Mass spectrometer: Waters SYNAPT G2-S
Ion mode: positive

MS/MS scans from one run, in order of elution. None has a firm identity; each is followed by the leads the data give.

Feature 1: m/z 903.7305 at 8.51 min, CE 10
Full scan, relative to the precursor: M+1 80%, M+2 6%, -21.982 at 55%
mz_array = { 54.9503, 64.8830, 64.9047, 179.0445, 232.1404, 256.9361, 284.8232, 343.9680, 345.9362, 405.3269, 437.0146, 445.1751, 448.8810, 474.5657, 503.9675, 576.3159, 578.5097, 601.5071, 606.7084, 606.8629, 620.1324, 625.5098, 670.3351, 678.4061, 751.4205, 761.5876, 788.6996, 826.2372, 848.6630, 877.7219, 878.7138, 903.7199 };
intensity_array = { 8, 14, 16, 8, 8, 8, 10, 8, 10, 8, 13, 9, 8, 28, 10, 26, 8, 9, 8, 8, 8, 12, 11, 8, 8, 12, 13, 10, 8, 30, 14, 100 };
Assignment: Ion formula probably C57H100NaO6+. Another ion of the same compound would help confirm this.

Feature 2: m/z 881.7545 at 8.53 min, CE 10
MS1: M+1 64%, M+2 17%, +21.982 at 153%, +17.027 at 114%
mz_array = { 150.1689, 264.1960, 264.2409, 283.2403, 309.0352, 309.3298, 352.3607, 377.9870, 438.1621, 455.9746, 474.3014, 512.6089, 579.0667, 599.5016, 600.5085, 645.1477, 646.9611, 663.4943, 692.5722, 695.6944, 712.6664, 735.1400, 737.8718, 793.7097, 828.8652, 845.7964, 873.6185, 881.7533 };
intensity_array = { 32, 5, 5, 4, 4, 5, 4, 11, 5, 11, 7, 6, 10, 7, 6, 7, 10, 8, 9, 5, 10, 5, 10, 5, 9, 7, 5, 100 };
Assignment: Ion formula probably C57H101O6+. Another ion of the same compound would help confirm this.

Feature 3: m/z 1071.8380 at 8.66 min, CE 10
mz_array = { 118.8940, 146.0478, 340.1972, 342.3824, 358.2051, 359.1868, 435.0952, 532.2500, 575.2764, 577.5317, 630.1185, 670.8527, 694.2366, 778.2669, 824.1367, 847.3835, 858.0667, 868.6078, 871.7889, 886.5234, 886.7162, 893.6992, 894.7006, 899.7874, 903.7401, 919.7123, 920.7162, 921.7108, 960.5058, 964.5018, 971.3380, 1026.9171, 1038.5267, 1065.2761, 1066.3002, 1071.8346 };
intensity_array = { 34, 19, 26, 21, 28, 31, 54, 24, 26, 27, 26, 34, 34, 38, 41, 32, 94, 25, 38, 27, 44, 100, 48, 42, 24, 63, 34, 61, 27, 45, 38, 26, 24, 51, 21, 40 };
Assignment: Likely multiply charged ion. Another ion of the same compound would help confirm this. Estimated probability 0.90. The spectrum may be mixed.

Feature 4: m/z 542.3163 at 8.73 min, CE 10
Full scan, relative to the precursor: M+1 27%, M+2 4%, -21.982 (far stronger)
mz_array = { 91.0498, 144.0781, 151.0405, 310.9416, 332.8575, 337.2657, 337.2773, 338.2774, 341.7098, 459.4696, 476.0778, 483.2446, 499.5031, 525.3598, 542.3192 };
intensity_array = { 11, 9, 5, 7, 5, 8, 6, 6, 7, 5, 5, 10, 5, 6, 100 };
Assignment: Ion formula probably C26H50NNaO7P+. A better scan would help confirm this.

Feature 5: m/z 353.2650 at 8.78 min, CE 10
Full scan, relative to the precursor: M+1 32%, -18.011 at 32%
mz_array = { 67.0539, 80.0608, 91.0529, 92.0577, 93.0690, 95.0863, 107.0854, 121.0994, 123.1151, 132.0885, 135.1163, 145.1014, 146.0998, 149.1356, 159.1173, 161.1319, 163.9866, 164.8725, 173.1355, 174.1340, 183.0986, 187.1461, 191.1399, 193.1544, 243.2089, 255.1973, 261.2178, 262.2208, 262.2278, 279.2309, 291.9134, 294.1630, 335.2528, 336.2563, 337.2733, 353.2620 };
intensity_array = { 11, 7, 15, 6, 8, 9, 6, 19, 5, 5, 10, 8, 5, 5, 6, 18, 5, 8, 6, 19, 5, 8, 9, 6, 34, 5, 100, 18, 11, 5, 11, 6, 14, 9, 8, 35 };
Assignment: Composition C21H37O4+; not identified further. Some main peaks are unassigned, so the spectrum may be mixed.

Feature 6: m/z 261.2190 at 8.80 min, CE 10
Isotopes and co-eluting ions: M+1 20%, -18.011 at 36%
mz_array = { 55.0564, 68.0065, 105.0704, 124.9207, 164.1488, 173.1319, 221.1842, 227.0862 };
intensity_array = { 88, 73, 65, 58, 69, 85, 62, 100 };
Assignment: Composition C18H29O+; not identified further. Possibly formed in the source. Some main peaks are unassigned, so the spectrum may be mixed.

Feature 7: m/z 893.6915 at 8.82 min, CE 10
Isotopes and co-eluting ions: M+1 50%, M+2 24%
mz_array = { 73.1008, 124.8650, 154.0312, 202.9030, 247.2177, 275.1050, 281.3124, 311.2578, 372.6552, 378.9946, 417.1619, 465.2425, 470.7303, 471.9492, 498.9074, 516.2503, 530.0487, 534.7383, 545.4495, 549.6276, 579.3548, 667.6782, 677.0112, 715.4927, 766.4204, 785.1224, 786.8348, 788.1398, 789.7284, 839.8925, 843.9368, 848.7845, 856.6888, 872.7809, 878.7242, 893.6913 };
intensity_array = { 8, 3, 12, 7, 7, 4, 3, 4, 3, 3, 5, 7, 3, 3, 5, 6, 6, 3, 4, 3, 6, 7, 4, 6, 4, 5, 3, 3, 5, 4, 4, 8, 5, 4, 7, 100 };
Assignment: Ion formula probably C55H98KO6+. Another ion of the same compound would help confirm this.

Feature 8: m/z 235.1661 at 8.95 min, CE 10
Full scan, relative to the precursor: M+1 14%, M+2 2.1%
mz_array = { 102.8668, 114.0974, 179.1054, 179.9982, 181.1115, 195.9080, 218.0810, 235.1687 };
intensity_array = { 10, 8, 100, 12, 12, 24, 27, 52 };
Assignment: Precursor loses C4H8 to 179.1054. Tentative formulas, best first: C15H23O2+ (30% of fragment height). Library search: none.

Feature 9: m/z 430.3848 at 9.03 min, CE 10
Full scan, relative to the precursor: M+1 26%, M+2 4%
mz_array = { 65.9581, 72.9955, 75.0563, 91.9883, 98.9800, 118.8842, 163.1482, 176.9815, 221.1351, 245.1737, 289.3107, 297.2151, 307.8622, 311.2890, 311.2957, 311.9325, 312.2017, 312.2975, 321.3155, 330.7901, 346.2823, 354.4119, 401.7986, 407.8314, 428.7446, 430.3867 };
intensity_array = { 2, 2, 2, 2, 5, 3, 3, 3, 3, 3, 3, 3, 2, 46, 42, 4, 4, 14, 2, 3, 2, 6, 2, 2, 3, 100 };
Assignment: Ion formula probably C25H52NO4+. This spectrum alone may not be enough to confirm it.

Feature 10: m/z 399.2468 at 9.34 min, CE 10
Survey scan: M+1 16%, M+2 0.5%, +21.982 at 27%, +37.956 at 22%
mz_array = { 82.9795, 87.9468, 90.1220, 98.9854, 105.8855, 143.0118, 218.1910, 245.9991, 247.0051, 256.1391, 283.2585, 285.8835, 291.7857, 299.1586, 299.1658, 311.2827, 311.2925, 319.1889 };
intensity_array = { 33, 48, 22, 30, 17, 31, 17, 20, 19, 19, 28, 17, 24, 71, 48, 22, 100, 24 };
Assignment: Ion formula probably C18H40O7P+. Some main peaks are unassigned, so the spectrum may be mixed.

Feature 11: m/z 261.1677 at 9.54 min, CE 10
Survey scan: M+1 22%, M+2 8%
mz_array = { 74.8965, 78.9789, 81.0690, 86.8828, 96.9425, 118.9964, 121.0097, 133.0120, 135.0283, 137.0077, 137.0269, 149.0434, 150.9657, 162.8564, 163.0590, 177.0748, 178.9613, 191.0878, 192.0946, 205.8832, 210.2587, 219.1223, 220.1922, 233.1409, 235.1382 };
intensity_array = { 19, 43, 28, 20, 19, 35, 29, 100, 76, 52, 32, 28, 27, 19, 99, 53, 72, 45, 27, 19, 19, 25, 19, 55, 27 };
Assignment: Precursor loses C3H6 to 219.1223. No formula scored well. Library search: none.

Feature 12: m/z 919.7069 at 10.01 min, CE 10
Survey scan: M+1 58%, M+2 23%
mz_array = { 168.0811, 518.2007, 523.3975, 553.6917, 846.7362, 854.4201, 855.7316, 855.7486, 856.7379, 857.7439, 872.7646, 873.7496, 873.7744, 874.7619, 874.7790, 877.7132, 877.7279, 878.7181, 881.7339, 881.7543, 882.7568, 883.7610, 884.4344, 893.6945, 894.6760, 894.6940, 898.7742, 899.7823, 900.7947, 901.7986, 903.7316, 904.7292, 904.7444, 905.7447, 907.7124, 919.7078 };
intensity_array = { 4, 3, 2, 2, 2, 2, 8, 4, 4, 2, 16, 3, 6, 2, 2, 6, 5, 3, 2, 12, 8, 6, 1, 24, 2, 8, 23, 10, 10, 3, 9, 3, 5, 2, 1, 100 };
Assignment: Composition C57H100KO6+; not identified further. Another ion of the same compound would help confirm this.

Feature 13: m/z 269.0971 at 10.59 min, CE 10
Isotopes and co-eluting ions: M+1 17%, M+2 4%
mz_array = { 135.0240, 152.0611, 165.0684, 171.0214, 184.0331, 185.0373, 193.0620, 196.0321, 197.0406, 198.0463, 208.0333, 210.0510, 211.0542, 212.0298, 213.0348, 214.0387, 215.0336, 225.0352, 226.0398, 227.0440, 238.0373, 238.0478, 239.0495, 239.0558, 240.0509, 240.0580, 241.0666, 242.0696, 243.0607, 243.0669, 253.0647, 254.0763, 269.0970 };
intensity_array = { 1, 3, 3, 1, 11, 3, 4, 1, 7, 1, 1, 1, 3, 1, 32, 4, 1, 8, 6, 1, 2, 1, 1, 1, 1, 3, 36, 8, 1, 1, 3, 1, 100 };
ion = ["", "", "C13H9+", "", "C12H8S+•", "", "", "", "C13H9S+", "", "", "", "", "", "C13H9OS+", "", "", "C14H9OS+", "", "", "", "", "", "", "", "", "C15H13OS+", "", "", "", "", "", "precursor"]
Assignment: [M+H]+ of C17H16OS; a weak lead is 2,4-Diethyl-thioxanthen-9-one, CCc1cc(CC)c2sc3ccccc3c(=O)c2c1 or something close to it. A better scan would help confirm this. Estimated probability 0.69.
Structure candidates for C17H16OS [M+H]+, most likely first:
- 2,4-Diethyl-thioxanthen-9-one, CCc1cc(CC)c2sc3ccccc3c(=O)c2c1: 0.38
- something else: 0.62

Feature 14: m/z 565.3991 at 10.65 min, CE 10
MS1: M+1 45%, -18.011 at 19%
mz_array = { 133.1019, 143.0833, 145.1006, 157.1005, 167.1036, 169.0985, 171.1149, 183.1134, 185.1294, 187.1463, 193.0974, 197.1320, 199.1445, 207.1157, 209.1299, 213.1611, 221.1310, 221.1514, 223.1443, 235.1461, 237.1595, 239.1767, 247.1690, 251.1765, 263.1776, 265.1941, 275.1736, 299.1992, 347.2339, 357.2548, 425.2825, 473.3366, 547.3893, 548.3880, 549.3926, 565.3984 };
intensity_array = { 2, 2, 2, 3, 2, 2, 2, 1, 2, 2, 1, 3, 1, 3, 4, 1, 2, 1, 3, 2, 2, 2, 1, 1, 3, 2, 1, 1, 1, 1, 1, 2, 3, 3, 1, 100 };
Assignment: Composition C40H53O2+; not identified further.

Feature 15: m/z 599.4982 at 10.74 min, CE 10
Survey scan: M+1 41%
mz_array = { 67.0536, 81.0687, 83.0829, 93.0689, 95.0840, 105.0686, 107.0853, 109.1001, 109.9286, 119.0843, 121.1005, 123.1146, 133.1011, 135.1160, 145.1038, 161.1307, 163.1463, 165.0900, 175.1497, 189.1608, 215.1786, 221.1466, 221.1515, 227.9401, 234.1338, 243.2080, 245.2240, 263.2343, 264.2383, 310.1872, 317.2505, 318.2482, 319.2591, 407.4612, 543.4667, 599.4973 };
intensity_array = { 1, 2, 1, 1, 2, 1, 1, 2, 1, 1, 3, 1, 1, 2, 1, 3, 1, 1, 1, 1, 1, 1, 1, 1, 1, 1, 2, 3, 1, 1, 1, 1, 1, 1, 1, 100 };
ion = ["C5H7+", "C6H9+", "", "C7H9+", "", "C8H9+", "C8H11+", "C8H13+", "", "C9H11+", "C9H13+", "", "C10H13+", "C10H15+", "", "", "", "C10H13O2+", "", "", "C16H23+", "", "C14H21O2+", "", "", "", "C18H29+", "C18H31O+", "", "", "", "", "", "C29H59+", "", "precursor"]
Assignment: Ion formula probably C39H67O4+. Estimated probability 0.85.

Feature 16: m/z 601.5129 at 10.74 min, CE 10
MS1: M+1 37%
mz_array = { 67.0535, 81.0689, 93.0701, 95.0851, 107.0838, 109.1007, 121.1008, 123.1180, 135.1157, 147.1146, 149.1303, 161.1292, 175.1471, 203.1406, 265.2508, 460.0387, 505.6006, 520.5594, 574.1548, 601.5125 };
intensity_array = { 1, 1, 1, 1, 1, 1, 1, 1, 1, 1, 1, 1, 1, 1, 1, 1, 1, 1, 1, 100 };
ion = ["C5H7+", "C6H9+", "C7H9+", "C7H11+", "", "C8H13+", "C9H13+", "", "C10H15+", "", "", "", "C13H19+", "", "C18H33O+", "", "", "", "", "precursor"]
Assignment: Ion formula probably C39H69O4+. A better scan would help confirm this. Estimated probability 0.72.
